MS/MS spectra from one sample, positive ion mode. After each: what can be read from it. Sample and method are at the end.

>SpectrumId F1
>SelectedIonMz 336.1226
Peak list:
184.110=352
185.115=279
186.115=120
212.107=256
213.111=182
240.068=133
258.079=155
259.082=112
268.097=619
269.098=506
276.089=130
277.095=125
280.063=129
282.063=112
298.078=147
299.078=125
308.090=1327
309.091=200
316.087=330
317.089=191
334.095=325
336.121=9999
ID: Likely Coumarin 314, CCOC(=O)c1cc2cc3c4c(c2oc1=O)CCCN4CCC3 (C18H19NO4, [M+Na]+). Estimated probability 0.87. RT = 5.9 min.
Ranked candidates for C18H19NO4 [M+Na]+: 0.87 Coumarin 314, CCOC(=O)c1cc2cc3c4c(c2oc1=O)CCCN4CCC3 | 0.13 something else
Peaks: 336.121: C18H19NNaO4+ precursor | 308.090: C16H15NNaO4+ loss of C2H4 | 268.097: C16H14NO3+ loss of C2H5NaO | 212.107: C14H14NO+ loss of C4H5NaO3 | 184.110: C11H15NNa+ loss of C7H4O4

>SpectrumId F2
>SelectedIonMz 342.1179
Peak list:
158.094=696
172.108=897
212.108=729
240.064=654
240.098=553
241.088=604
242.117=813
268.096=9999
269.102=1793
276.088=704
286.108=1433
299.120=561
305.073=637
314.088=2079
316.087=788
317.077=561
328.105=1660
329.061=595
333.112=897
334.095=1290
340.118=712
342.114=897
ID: Tentative formulas, best first: C15H20NO8+, score 0.32. Neutral losses: C2H4 to 314.088. RT = 5.9 min

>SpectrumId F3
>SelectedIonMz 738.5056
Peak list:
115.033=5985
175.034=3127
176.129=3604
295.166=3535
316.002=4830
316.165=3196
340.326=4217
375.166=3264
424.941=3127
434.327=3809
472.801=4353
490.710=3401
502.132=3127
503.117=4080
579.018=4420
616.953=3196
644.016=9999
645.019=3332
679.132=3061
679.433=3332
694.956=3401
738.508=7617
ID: Ion formula probably C41H73NO8P+. A better scan would help confirm this. RT = 6.2 min

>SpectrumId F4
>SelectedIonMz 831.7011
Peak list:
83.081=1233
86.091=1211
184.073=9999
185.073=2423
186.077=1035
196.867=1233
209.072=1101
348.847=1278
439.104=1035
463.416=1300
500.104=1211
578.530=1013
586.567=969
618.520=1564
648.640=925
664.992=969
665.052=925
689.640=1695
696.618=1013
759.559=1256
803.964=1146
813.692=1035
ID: Ion formula probably C47H96N2O7P+. RT = 7.2 min.
Peaks: 648.640: C46H82N+ loss of CH14NO7P | 618.520: C35H73NO5P+ | 463.416: C30H55O3+ | 184.073: C5H15NO4P+

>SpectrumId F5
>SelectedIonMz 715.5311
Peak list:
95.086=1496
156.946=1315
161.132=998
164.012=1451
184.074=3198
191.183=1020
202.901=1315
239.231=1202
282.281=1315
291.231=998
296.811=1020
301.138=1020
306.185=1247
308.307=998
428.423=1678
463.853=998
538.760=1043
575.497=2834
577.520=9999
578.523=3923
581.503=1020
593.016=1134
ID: By mass alone: 161.132 C12H17+, 95.086 C7H11+. RT = 7.3 min

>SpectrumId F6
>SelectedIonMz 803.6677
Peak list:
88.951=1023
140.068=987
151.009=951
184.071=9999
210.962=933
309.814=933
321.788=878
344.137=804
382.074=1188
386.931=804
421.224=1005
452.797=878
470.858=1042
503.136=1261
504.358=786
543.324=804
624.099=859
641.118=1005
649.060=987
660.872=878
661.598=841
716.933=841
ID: Ion formula probably C45H92N2O7P+. RT = 7.3 min

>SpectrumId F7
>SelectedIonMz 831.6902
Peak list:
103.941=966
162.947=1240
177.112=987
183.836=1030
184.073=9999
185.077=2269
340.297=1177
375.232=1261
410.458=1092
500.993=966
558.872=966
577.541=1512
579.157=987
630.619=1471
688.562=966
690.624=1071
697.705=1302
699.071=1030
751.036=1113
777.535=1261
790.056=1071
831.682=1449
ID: Tentatively the lipid SM 42:1;O3 (C47H95N2O7P, [M+H]+). A better scan would help confirm this. Estimated probability 0.69. RT = 7.4 min.
Peaks: 688.562: C39H79NO6P+ loss of C8H17NO | 630.619: C42H80NO2+ | 577.541: C33H74N2O3P+ | 184.073: C5H15NO4P+

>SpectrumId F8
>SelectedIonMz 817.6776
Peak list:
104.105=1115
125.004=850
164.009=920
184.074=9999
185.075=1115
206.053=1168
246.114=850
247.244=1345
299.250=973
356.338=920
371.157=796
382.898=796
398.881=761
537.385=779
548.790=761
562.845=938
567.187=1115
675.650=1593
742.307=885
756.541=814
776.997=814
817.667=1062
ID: C46H94N2O7P+; most likely C46H90NO7P as [M+NH4]+. No structure assigned. Estimated probability 0.74. RT = 7.5 min.
Peaks: 675.650: C40H88N2O3P+ loss of C6H6O4 | 247.244: C18H31+ | 246.114: C14H16NO3+ | 184.074: C5H15NO4P+

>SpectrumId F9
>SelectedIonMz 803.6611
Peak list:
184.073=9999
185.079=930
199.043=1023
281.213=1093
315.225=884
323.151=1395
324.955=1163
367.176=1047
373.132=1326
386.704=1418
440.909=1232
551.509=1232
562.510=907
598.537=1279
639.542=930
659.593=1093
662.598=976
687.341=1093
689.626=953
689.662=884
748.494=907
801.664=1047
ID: Ion formula probably C45H92N2O7P+. RT = 7.9 min.
Peaks: 689.662: C42H90O4P+ loss of C3H2N2O3 | 184.073: C5H15NO4P+

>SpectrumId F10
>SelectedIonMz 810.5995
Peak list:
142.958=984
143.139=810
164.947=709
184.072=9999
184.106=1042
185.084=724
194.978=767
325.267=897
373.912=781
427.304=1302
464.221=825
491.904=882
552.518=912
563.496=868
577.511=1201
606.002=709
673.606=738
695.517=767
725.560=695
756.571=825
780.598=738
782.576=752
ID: Likely the lipid PC 38:4 (C46H84NO8P, [M+H]+). Estimated probability 0.74. RT = 8.0 min.
Peaks: 782.576: C44H81NO8P+ loss of C2H4 | 756.571: C46H79NO5P+ loss of 3 H2O | 695.517: C44H72O4P+ loss of C2H13NO4 | 552.518: C38H66NO+ | 184.072: C5H15NO4P+

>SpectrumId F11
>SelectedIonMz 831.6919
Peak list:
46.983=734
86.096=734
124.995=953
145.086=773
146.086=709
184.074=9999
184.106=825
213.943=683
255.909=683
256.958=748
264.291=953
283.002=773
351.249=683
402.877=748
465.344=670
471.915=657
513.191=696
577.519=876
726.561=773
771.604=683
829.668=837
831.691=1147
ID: Ion formula probably C47H96N2O7P+. Estimated probability 0.64. RT = 8.1 min.
Peaks: 831.691: C47H96N2O7P+ precursor | 465.344: C23H50N2O5P+ | 184.074: C5H15NO4P+ | 145.086: C7H13O3+ | 86.096: C5H12N+

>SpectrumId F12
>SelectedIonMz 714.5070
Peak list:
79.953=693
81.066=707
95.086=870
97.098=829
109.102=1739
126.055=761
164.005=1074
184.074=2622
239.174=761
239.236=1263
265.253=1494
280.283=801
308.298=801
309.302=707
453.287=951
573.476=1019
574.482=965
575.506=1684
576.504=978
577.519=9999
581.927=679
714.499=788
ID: Ion formula probably C39H73NO8P+. Estimated probability 0.87. RT = 8.1 min.
Peaks: 714.499: C39H73NO8P+ precursor | 577.519: C37H69O4+ loss of C2H4NO4P | 575.506: C37H67O4+ loss of C2H6NO4P | 574.482: C36H64NO4+ loss of C3H9O4P | 265.253: C18H33O+ | 239.236: C16H31O+ | 184.074: C5H15NO4P+ | 126.055: C6H8NO2+ | 109.102: C8H13+ | 95.086: C7H11+

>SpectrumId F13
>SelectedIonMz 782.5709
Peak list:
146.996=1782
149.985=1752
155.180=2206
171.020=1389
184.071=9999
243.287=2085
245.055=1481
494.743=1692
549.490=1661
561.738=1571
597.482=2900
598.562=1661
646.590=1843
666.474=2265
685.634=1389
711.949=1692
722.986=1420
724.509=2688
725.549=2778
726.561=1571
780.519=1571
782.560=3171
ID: Ion formula probably C44H81NO8P+. RT = 8.2 min

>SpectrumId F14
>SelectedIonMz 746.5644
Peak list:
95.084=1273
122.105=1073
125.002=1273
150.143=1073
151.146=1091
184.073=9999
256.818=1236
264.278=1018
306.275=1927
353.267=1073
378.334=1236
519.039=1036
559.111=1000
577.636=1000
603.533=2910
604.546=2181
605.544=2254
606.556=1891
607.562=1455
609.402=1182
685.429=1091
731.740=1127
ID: Ion formula probably C41H81NO8P+. Estimated probability 0.57. RT = 8.3 min.
Peaks: 606.556: C35H77NO4P+ loss of C6H4O4 | 604.546: C35H75NO4P+ loss of C6H6O4 | 603.533: C39H71O4+ loss of C2H10NO4P | 378.334: C24H44NO2+ | 353.267: C21H37O4+ | 184.073: C5H15NO4P+

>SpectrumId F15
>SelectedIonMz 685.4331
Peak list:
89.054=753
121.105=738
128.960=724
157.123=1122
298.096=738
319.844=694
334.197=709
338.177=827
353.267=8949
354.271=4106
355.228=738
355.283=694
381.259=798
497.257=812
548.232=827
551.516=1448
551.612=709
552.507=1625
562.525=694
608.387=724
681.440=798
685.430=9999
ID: Ion formula probably C42H63NaO4P+. Another ion of the same compound would help confirm this. RT = 8.4 min

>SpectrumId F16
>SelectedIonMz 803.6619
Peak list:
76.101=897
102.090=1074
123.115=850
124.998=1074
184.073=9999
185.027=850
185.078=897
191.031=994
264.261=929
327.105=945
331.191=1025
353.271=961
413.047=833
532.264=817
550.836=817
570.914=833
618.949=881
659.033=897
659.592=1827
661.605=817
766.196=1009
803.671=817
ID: Ion formula probably C45H92N2O7P+. Estimated probability 0.57. RT = 8.4 min.
Peaks: 803.671: C45H92N2O7P+ precursor | 184.073: C5H15NO4P+ | 124.998: C4HN2O3+ | 102.090: C5H12NO+

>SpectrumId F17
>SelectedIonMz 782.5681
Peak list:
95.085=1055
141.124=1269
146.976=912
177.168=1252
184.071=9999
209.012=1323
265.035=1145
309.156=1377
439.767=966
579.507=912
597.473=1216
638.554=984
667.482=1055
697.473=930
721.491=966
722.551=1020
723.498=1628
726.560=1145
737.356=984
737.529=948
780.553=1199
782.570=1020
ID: Ion formula probably C44H81NO8P+. RT = 8.7 min

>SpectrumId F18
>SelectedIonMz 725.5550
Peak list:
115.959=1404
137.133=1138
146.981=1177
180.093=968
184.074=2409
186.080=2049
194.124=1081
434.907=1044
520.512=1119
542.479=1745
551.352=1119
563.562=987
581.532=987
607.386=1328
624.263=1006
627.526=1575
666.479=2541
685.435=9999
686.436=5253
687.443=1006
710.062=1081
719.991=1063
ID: Neutral losses: C3H9N to 666.479. By mass alone: 137.133 C10H17+. RT = 8.8 min

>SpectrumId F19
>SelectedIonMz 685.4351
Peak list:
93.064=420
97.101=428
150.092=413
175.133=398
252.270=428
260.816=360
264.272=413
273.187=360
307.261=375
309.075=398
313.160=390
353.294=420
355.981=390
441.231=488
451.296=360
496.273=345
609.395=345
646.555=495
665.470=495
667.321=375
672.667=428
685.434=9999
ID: Ion formula C42H63NaO4P+; adduct and structure open. Another ion of the same compound would help confirm this. RT = 8.9 min

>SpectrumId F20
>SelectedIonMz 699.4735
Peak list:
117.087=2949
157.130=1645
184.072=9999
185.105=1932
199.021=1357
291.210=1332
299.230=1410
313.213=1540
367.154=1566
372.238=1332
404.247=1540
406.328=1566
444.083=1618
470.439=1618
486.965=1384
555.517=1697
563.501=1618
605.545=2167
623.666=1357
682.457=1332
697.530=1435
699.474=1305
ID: Ion formula probably C37H68N2O8P+. A better scan would help confirm this. RT = 9.1 min

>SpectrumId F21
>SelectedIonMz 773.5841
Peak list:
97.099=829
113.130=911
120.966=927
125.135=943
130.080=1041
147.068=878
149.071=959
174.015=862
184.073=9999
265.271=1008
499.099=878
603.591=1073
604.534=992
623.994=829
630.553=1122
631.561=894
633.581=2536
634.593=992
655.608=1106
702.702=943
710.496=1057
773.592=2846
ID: C42H82N2O8P+; most likely C42H78NO8P as [M+NH4]+. No structure assigned. A better scan would help confirm this. Estimated probability 0.74. RT = 9.1 min.
Peaks: 184.073: C5H15NO4P+ | 149.071: C8H9N2O+

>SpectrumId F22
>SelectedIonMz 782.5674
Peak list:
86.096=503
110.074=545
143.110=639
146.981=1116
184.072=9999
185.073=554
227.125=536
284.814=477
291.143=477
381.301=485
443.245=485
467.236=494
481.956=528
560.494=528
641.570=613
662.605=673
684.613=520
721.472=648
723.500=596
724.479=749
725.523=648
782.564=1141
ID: Likely the lipid PC 36:4 (C44H80NO8P, [M+H]+). Estimated probability 0.74. RT = 9.3 min.
Peaks: 782.564: C44H81NO8P+ precursor | 723.500: C41H72O8P+ loss of C3H9N | 381.301: C23H41O4+ | 184.072: C5H15NO4P+ | 86.096: C5H12N+

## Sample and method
Acquired on: maXis
Preparation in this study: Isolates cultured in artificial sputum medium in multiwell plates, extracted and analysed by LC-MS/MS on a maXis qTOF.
Run type: pooled QC
Project: CF Strains ASM Media
Tags: Cystic Fibrosis, isolates, pathogen
